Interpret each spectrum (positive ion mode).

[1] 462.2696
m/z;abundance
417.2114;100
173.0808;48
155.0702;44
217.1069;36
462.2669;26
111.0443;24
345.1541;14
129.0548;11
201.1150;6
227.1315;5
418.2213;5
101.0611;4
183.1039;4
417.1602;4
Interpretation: Ion formula probably C22H40NO9+. This spectrum alone may not be enough to confirm it. (p = 0.58). tR 4.6 min.
Peak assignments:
m/z 101.0611 C5H9O2+
m/z 111.0443 C6H7O2+
m/z 129.0548 C6H9O3+
m/z 217.1069 C10H17O5+
m/z 345.1541 C16H25O8+
m/z 417.2114 C20H33O9+
m/z 462.2669 C22H40NO9+ (precursor)

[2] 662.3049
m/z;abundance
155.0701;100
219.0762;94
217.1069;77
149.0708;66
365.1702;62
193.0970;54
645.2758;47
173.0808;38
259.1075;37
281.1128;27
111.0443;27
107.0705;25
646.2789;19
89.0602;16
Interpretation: Ion formula probably C31H44N5O11+. (p = 0.63). tR 4.6 min.
Peak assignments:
m/z 89.0602 C4H9O2+
m/z 107.0705 C4H11O3+
m/z 111.0443 C6H7O2+
m/z 149.0708 C8H9N2O+
m/z 193.0970 C10H13N2O2+
m/z 219.0762 C11H11N2O3+
m/z 645.2758 C31H41N4O11+

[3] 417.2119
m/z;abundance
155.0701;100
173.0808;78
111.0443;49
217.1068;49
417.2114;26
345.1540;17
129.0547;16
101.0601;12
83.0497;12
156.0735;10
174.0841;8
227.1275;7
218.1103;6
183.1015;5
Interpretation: Likely formula C20H32O9 ([M+H]+, ion C20H33O9+). (p = 0.73). tR 4.6 min.
Peak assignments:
m/z 83.0497 C5H7O+
m/z 101.0601 C5H9O2+
m/z 111.0443 C6H7O2+
m/z 129.0547 C6H9O3+
m/z 183.1015 C10H15O3+
m/z 217.1068 C10H17O5+
m/z 227.1275 C12H19O4+
m/z 345.1540 C16H25O8+
m/z 417.2114 C20H33O9+ (precursor)
Candidates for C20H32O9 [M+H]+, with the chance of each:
O=C1CCCCC(=O)OCCOCCOC(=O)CCCCC(=O)OCCCCO1 (in silico) (0.12)
CC1CCOC(=O)CCCCC(=O)OCCOCCOC(=O)CCCCC(=O)O1 (in silico) (0.03)
not listed (0.85)

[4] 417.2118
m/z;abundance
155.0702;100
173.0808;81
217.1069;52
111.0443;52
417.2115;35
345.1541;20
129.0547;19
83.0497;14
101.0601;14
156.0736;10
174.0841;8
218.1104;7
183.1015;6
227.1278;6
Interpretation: Likely formula C20H32O9 ([M+H]+, ion C20H33O9+). (p = 0.73). tR 4.7 min.
Peak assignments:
m/z 83.0497 C5H7O+
m/z 101.0601 C5H9O2+
m/z 111.0443 C6H7O2+
m/z 129.0547 C6H9O3+
m/z 183.1015 C10H15O3+
m/z 217.1069 C10H17O5+
m/z 227.1278 C12H19O4+
m/z 345.1541 C16H25O8+
m/z 417.2115 C20H33O9+ (precursor)
Candidates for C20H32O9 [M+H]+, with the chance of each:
O=C1CCCCC(=O)OCCOCCOC(=O)CCCCC(=O)OCCCCO1 (in silico) (0.12)
CC1CCOC(=O)CCCCC(=O)OCCOCCOC(=O)CCCCC(=O)O1 (in silico) (0.03)
not listed (0.85)

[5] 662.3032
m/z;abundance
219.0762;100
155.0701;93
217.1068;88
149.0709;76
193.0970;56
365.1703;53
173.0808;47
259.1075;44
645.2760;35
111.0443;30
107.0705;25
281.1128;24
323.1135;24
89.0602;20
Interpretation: Ion formula probably C31H44N5O11+. (p = 0.63). tR 4.7 min.
Peak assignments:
m/z 89.0602 C4H9O2+
m/z 107.0705 C4H11O3+
m/z 111.0443 C6H7O2+
m/z 149.0709 C8H9N2O+
m/z 193.0970 C10H13N2O2+
m/z 219.0762 C11H11N2O3+
m/z 645.2760 C31H41N4O11+

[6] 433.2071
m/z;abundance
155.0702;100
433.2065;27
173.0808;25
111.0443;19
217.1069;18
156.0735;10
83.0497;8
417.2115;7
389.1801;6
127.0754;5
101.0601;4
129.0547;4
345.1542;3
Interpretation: Tentatively 1,4,7,14,17,20-hexaoxacyclohexacosane-8,13,21,26-tetrone, O=C1CCCCC(=O)OCCOCCOC(=O)CCCCC(=O)OCCOCCO1 (C20H32O10, [M+H]+). (p = 0.67). tR 4.7 min.
Peak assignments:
m/z 83.0497 C5H7O+
m/z 111.0443 C6H7O2+
m/z 127.0754 C7H11O2+
m/z 217.1069 C10H17O5+
m/z 389.1801 C18H29O9+
m/z 433.2065 C20H33O10+ (precursor)
Candidates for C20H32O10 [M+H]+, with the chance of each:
1,4,7,14,17,20-hexaoxacyclohexacosane-8,13,21,26-tetrone, O=C1CCCCC(=O)OCCOCCOC(=O)CCCCC(=O)OCCOCCO1 (0.67)
not listed (0.33)

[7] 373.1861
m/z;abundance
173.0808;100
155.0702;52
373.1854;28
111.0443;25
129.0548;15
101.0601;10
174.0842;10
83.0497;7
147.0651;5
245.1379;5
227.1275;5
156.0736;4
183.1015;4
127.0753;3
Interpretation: Likely formula C18H28O8 ([M+H]+, ion C18H29O8+). (p = 0.87). tR 4.7 min.
Peak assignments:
m/z 83.0497 C5H7O+
m/z 101.0601 C5H9O2+
m/z 111.0443 C6H7O2+
m/z 129.0548 C6H9O3+
m/z 147.0651 C6H11O4+
m/z 227.1275 C12H19O4+
m/z 245.1379 C12H21O5+
m/z 373.1854 C18H29O8+ (precursor)
Candidates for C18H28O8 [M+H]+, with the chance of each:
O=C1CCCCC(=O)OCCOC(=O)CCCCC(=O)OCCCCO1 (in silico) (0.12)
O=C1CCCCC(=O)OCCCCOC(=O)CCC(=O)OCCCCO1 (in silico) (0.03)
not listed (0.85)

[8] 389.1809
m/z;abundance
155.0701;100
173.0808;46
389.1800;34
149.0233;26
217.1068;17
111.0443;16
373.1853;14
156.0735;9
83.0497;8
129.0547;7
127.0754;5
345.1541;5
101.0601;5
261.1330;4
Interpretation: Tentatively 1,4,7,14,17-pentaoxacyclotricosane-8,13,18,23-tetrone, O=C1CCCCC(=O)OCCOC(=O)CCCCC(=O)OCCOCCO1 (C18H28O9, [M+H]+). (p = 0.65). tR 4.7 min.
Peak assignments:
m/z 83.0497 C5H7O+
m/z 101.0601 C5H9O2+
m/z 111.0443 C6H7O2+
m/z 127.0754 C7H11O2+
m/z 129.0547 C6H9O3+
m/z 149.0233 C8H5O3+
m/z 217.1068 C10H17O5+
m/z 345.1541 C16H25O8+
m/z 389.1800 C18H29O9+ (precursor)
Candidates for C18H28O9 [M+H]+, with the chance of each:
1,4,7,14,17-pentaoxacyclotricosane-8,13,18,23-tetrone, O=C1CCCCC(=O)OCCOC(=O)CCCCC(=O)OCCOCCO1 (0.65)
not listed (0.35)

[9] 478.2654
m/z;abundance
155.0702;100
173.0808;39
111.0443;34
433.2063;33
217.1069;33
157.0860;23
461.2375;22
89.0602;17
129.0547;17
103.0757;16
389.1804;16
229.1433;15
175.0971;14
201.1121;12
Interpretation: Ion formula probably C22H40NO10+. A better scan would help confirm this. (p = 0.74). tR 4.8 min.
Peak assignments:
m/z 89.0602 C4H9O2+
m/z 103.0757 C5H11O2+
m/z 111.0443 C6H7O2+
m/z 129.0547 C6H9O3+
m/z 157.0860 C8H13O3+
m/z 175.0971 C8H15O4+
m/z 201.1121 C10H17O4+
m/z 217.1069 C10H17O5+
m/z 229.1433 C12H21O4+
m/z 389.1804 C18H29O9+
m/z 433.2063 C20H33O10+
m/z 461.2375 C22H37O10+

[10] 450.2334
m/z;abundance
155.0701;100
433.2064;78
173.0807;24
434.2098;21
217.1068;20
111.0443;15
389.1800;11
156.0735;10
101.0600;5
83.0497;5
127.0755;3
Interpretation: [M+NH4]+ of C20H32O10, probably 1,4,7,14,17,20-hexaoxacyclohexacosane-8,13,21,26-tetrone, O=C1CCCCC(=O)OCCOCCOC(=O)CCCCC(=O)OCCOCCO1. (p = 0.74). tR 4.8 min.
Peak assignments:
m/z 83.0497 C5H7O+
m/z 101.0600 C5H9O2+
m/z 111.0443 C6H7O2+
m/z 217.1068 C10H17O5+
m/z 389.1800 C18H29O9+
m/z 433.2064 C20H33O10+
Candidates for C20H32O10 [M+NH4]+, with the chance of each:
1,4,7,14,17,20-hexaoxacyclohexacosane-8,13,21,26-tetrone, O=C1CCCCC(=O)OCCOCCOC(=O)CCCCC(=O)OCCOCCO1 (0.74)
not listed (0.26)

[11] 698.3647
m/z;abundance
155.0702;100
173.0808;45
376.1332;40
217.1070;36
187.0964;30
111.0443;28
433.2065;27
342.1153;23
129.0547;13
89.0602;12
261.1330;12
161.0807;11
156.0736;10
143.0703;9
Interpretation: Ion formula probably C31H56NO16+. A better scan would help confirm this. (p = 0.65). tR 4.8 min.
Peak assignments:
m/z 89.0602 C4H9O2+
m/z 111.0443 C6H7O2+
m/z 129.0547 C6H9O3+
m/z 143.0703 C7H11O3+
m/z 161.0807 C7H13O4+
m/z 187.0964 C9H15O4+
m/z 217.1070 C10H17O5+
m/z 261.1330 C12H21O6+
m/z 376.1332 C26H18NO2+
m/z 433.2065 C20H33O10+

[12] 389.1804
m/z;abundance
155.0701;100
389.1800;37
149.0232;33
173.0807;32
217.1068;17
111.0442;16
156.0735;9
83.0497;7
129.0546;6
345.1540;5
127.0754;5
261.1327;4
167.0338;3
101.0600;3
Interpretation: Tentatively 1,4,7,14,17-pentaoxacyclotricosane-8,13,18,23-tetrone, O=C1CCCCC(=O)OCCOC(=O)CCCCC(=O)OCCOCCO1 (C18H28O9, [M+H]+). (p = 0.65). tR 4.8 min.
Peak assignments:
m/z 83.0497 C5H7O+
m/z 111.0442 C6H7O2+
m/z 127.0754 C7H11O2+
m/z 129.0546 C6H9O3+
m/z 149.0232 C8H5O3+
m/z 217.1068 C10H17O5+
m/z 261.1327 C12H21O6+
m/z 345.1540 C16H25O8+
m/z 389.1800 C18H29O9+ (precursor)
Candidates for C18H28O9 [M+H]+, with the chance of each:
1,4,7,14,17-pentaoxacyclotricosane-8,13,18,23-tetrone, O=C1CCCCC(=O)OCCOC(=O)CCCCC(=O)OCCOCCO1 (0.65)
not listed (0.35)

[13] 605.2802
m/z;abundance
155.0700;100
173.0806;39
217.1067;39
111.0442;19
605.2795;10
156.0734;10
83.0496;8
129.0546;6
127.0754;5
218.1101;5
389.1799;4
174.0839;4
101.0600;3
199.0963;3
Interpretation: Likely formula C28H44O14 ([M+H]+, ion C28H45O14+). (p = 0.71). tR 4.8 min.
Peak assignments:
m/z 83.0496 C5H7O+
m/z 111.0442 C6H7O2+
m/z 127.0754 C7H11O2+
m/z 129.0546 C6H9O3+
m/z 217.1067 C10H17O5+
m/z 605.2795 C28H45O14+ (precursor)

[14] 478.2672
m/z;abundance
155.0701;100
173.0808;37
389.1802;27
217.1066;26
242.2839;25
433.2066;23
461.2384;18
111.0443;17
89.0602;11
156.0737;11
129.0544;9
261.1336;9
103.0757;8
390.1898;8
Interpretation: Ion formula C22H40NO10+; adduct and structure open. A better scan would help confirm this. (p = 0.92). tR 4.9 min.
Peak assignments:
m/z 89.0602 C4H9O2+
m/z 103.0757 C5H11O2+
m/z 111.0443 C6H7O2+
m/z 129.0544 C6H9O3+
m/z 217.1066 C10H17O5+
m/z 242.2839 C16H36N+
m/z 261.1336 C12H21O6+
m/z 389.1802 C18H29O9+
m/z 390.1898 C21H28NO6+
m/z 433.2066 C20H33O10+
m/z 461.2384 C22H37O10+

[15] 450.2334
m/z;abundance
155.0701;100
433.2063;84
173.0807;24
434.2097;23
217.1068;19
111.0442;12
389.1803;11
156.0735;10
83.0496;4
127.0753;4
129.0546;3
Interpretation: [M+NH4]+ of C20H32O10, probably 1,4,7,14,17,20-hexaoxacyclohexacosane-8,13,21,26-tetrone, O=C1CCCCC(=O)OCCOCCOC(=O)CCCCC(=O)OCCOCCO1. (p = 0.74). tR 4.9 min.
Peak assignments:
m/z 83.0496 C5H7O+
m/z 111.0442 C6H7O2+
m/z 217.1068 C10H17O5+
m/z 389.1803 C18H29O9+
m/z 433.2063 C20H33O10+
Candidates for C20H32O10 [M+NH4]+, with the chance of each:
1,4,7,14,17,20-hexaoxacyclohexacosane-8,13,21,26-tetrone, O=C1CCCCC(=O)OCCOCCOC(=O)CCCCC(=O)OCCOCCO1 (0.74)
not listed (0.26)

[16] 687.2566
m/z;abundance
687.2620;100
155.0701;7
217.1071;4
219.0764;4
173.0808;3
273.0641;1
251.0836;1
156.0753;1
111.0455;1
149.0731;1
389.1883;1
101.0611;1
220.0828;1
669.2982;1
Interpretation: Ion formula probably C30H48KO15+. Another ion of the same compound would help confirm this. (p = 0.63). tR 4.9 min.
Peak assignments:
m/z 101.0611 C5H9O2+
m/z 111.0455 C6H7O2+
m/z 149.0731 C8H14K+
m/z 217.1071 C10H17O5+
m/z 219.0764 C11H16KO2+
m/z 273.0641 C11H13O8+
m/z 687.2620 C30H48KO15+ (precursor)

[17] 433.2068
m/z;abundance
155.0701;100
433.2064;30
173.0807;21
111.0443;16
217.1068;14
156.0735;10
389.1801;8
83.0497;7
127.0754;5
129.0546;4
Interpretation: Tentatively 1,4,7,14,17,20-hexaoxacyclohexacosane-8,13,21,26-tetrone, O=C1CCCCC(=O)OCCOCCOC(=O)CCCCC(=O)OCCOCCO1 (C20H32O10, [M+H]+). Class: Carboxylic acids and derivatives. (p = 0.67). tR 4.9 min.
Peak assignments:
m/z 83.0497 C5H7O+
m/z 111.0443 C6H7O2+
m/z 127.0754 C7H11O2+
m/z 217.1068 C10H17O5+
m/z 389.1801 C18H29O9+
m/z 433.2064 C20H33O10+ (precursor)
Candidates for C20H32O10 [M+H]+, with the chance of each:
1,4,7,14,17,20-hexaoxacyclohexacosane-8,13,21,26-tetrone, O=C1CCCCC(=O)OCCOCCOC(=O)CCCCC(=O)OCCOCCO1 (0.67)
not listed (0.33)

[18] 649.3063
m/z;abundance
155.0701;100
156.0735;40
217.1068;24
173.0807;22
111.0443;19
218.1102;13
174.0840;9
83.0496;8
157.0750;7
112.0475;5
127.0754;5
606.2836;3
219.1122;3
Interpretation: Ion formula probably C30H49O15+. (p = 0.66). tR 4.9 min.
Peak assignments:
m/z 83.0496 C5H7O+
m/z 111.0443 C6H7O2+
m/z 127.0754 C7H11O2+
m/z 217.1068 C10H17O5+
Candidates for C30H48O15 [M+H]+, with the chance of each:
O=C1CCCCC(=O)OCCOCCOC(=O)CCCCC(=O)OCCOCCOC(=O)CCCCC(=O)OCCOCCO1 (in silico) (0.22)
not listed (0.78)

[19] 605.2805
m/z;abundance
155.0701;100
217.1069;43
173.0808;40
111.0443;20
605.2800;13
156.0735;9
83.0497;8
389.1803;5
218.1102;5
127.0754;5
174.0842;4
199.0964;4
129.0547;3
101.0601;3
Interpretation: Likely formula C28H44O14 ([M+H]+, ion C28H45O14+). (p = 0.71). tR 4.9 min.
Peak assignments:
m/z 83.0497 C5H7O+
m/z 111.0443 C6H7O2+
m/z 127.0754 C7H11O2+
m/z 217.1069 C10H17O5+
m/z 389.1803 C18H29O9+
m/z 605.2800 C28H45O14+ (precursor)

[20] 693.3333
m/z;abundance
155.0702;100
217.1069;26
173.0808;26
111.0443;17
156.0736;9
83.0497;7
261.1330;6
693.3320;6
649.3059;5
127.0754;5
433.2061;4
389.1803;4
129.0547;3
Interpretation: Likely formula C32H52O16 ([M+H]+, ion C32H53O16+). (p = 0.77). tR 4.9 min.
Peak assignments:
m/z 83.0497 C5H7O+
m/z 111.0443 C6H7O2+
m/z 127.0754 C7H11O2+
m/z 217.1069 C10H17O5+
m/z 261.1330 C12H21O6+
m/z 649.3059 C30H49O15+
m/z 693.3320 C32H53O16+ (precursor)

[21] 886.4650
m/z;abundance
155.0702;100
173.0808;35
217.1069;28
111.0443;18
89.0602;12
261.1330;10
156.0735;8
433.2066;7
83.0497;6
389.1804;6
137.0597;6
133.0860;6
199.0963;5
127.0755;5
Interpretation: Ion formula probably C40H72NO20+. (p = 0.84). tR 4.9 min.
Peak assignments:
m/z 83.0497 C5H7O+
m/z 89.0602 C4H9O2+
m/z 111.0443 C6H7O2+
m/z 127.0755 C7H11O2+
m/z 137.0597 C8H9O2+
m/z 199.0963 C10H15O4+
m/z 217.1069 C10H17O5+
m/z 261.1330 C12H21O6+

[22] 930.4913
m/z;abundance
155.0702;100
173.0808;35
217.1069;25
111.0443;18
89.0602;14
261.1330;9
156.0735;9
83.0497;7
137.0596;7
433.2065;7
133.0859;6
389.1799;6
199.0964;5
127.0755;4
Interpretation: Ion formula probably C42H76NO21+. (p = 0.58). tR 5.0 min.
Peak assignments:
m/z 83.0497 C5H7O+
m/z 89.0602 C4H9O2+
m/z 111.0443 C6H7O2+
m/z 127.0755 C7H11O2+
m/z 137.0596 C8H9O2+
m/z 199.0964 C10H15O4+
m/z 217.1069 C10H17O5+
m/z 261.1330 C12H21O6+

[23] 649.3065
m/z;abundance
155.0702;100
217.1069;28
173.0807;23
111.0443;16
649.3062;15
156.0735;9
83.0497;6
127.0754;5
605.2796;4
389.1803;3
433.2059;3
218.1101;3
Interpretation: Ion formula probably C30H49O15+. (p = 0.66). tR 5.0 min.
Peak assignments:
m/z 83.0497 C5H7O+
m/z 111.0443 C6H7O2+
m/z 127.0754 C7H11O2+
m/z 217.1069 C10H17O5+
m/z 605.2796 C28H45O14+
m/z 649.3062 C30H49O15+ (precursor)
Candidates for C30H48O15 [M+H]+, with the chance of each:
O=C1CCCCC(=O)OCCOCCOC(=O)CCCCC(=O)OCCOCCOC(=O)CCCCC(=O)OCCOCCO1 (in silico) (0.22)
not listed (0.78)

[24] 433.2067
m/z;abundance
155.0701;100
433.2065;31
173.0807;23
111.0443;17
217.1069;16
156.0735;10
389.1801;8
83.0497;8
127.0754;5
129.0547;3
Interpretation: Tentatively 1,4,7,14,17,20-hexaoxacyclohexacosane-8,13,21,26-tetrone, O=C1CCCCC(=O)OCCOCCOC(=O)CCCCC(=O)OCCOCCO1 (C20H32O10, [M+H]+). (p = 0.67). tR 5.0 min.
Peak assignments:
m/z 83.0497 C5H7O+
m/z 111.0443 C6H7O2+
m/z 127.0754 C7H11O2+
m/z 217.1069 C10H17O5+
m/z 389.1801 C18H29O9+
m/z 433.2065 C20H33O10+ (precursor)
Candidates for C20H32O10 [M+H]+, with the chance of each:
1,4,7,14,17,20-hexaoxacyclohexacosane-8,13,21,26-tetrone, O=C1CCCCC(=O)OCCOCCOC(=O)CCCCC(=O)OCCOCCO1 (0.67)
not listed (0.33)

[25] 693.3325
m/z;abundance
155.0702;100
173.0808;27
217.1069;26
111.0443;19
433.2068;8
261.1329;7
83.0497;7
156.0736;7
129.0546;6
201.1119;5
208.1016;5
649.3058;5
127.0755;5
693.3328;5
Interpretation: Likely formula C32H52O16 ([M+H]+, ion C32H53O16+). (p = 0.77). tR 5.0 min.
Peak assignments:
m/z 83.0497 C5H7O+
m/z 111.0443 C6H7O2+
m/z 127.0755 C7H11O2+
m/z 129.0546 C6H9O3+
m/z 201.1119 C10H17O4+
m/z 217.1069 C10H17O5+
m/z 261.1329 C12H21O6+
m/z 433.2068 C20H33O10+
m/z 649.3058 C30H49O15+
m/z 693.3328 C32H53O16+ (precursor)

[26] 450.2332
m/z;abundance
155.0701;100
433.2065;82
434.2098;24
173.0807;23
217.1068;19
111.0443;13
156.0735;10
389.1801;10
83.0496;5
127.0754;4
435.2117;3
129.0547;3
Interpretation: [M+NH4]+ of C20H32O10, probably 1,4,7,14,17,20-hexaoxacyclohexacosane-8,13,21,26-tetrone, O=C1CCCCC(=O)OCCOCCOC(=O)CCCCC(=O)OCCOCCO1. (p = 0.74). tR 5.0 min.
Peak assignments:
m/z 83.0496 C5H7O+
m/z 111.0443 C6H7O2+
m/z 217.1068 C10H17O5+
m/z 389.1801 C18H29O9+
m/z 433.2065 C20H33O10+
Candidates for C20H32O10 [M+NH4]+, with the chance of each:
1,4,7,14,17,20-hexaoxacyclohexacosane-8,13,21,26-tetrone, O=C1CCCCC(=O)OCCOCCOC(=O)CCCCC(=O)OCCOCCO1 (0.74)
not listed (0.26)

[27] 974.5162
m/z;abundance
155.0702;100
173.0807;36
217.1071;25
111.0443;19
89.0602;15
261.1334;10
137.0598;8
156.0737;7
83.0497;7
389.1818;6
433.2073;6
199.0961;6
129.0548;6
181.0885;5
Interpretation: Ion formula probably C44H80NO22+. A better scan would help confirm this. (p = 0.83). tR 5.1 min.
Peak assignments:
m/z 83.0497 C5H7O+
m/z 89.0602 C4H9O2+
m/z 111.0443 C6H7O2+
m/z 129.0548 C6H9O3+
m/z 137.0598 C8H9O2+
m/z 199.0961 C10H15O4+
m/z 217.1071 C10H17O5+
m/z 261.1334 C12H21O6+
m/z 389.1818 C18H29O9+
m/z 433.2073 C20H33O10+

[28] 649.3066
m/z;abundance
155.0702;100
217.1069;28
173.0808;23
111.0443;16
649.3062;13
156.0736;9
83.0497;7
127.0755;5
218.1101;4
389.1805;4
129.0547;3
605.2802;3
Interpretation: Ion formula probably C30H49O15+. (p = 0.66). tR 5.1 min.
Peak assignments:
m/z 83.0497 C5H7O+
m/z 111.0443 C6H7O2+
m/z 127.0755 C7H11O2+
m/z 217.1069 C10H17O5+
m/z 649.3062 C30H49O15+ (precursor)
Candidates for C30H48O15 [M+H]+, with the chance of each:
O=C1CCCCC(=O)OCCOCCOC(=O)CCCCC(=O)OCCOCCOC(=O)CCCCC(=O)OCCOCCO1 (in silico) (0.22)
not listed (0.78)

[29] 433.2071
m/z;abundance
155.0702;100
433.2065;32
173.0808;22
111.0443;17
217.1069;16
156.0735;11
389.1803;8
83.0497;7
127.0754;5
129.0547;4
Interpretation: Tentatively 1,4,7,14,17,20-hexaoxacyclohexacosane-8,13,21,26-tetrone, O=C1CCCCC(=O)OCCOCCOC(=O)CCCCC(=O)OCCOCCO1 (C20H32O10, [M+H]+). (p = 0.67). tR 5.1 min.
Peak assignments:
m/z 83.0497 C5H7O+
m/z 111.0443 C6H7O2+
m/z 127.0754 C7H11O2+
m/z 217.1069 C10H17O5+
m/z 389.1803 C18H29O9+
m/z 433.2065 C20H33O10+ (precursor)
Candidates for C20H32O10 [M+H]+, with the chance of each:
1,4,7,14,17,20-hexaoxacyclohexacosane-8,13,21,26-tetrone, O=C1CCCCC(=O)OCCOCCOC(=O)CCCCC(=O)OCCOCCO1 (0.67)
not listed (0.33)

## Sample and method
Sample origin: Homo sapiens
Instrument: Q Exactive
Preparation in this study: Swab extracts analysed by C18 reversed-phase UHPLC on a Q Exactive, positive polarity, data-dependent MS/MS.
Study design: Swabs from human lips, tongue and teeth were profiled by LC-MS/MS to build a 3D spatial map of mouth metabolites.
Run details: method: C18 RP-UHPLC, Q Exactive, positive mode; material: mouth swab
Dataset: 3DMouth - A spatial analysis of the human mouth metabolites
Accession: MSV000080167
